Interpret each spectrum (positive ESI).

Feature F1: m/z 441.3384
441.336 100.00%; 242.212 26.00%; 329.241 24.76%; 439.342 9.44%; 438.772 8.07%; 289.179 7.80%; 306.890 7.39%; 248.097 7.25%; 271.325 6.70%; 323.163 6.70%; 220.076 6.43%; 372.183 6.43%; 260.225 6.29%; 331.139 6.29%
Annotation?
Ion formula probably C27H46NaO3+. This ion alone may not settle the call. tR 589 s.

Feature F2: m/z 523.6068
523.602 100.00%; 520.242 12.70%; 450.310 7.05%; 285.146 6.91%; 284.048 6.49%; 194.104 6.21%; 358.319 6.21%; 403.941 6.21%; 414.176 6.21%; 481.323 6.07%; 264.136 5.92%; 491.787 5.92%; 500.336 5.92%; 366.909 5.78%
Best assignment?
Ion formula probably C36H76N+. What was isolated is the M+1 isotope of that ion. tR 547 s.

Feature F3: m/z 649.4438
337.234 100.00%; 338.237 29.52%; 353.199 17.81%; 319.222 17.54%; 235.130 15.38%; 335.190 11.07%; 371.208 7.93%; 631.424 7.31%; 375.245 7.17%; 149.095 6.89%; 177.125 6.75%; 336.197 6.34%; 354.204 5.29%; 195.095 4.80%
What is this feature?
Ion formula probably C34H63O11+. What was isolated is the M+2 isotope of that ion. Confidence 0.54. tR 375 s.

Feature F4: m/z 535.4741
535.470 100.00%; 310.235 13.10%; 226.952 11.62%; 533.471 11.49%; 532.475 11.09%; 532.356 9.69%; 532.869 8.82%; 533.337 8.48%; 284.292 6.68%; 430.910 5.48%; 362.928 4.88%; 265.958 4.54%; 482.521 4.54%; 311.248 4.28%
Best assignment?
Ion formula probably C32H64NaO4+. This ion alone may not settle the call. tR 708 s.

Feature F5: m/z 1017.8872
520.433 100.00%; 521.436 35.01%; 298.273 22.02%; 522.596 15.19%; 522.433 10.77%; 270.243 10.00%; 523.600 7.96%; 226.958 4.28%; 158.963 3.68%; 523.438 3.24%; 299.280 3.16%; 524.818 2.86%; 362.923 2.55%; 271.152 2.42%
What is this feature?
Ion formula probably C67H117O6+. Much of the strong signal is not assigned to this ion. tR 680 s.

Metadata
Organism: Cyanobacteria
Instrument: maXis
Preparation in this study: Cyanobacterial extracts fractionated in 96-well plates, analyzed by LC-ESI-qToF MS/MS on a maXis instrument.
Method: LC-ESI-qToF MS/MS, maXis
Project: Cyanobacteria
Repository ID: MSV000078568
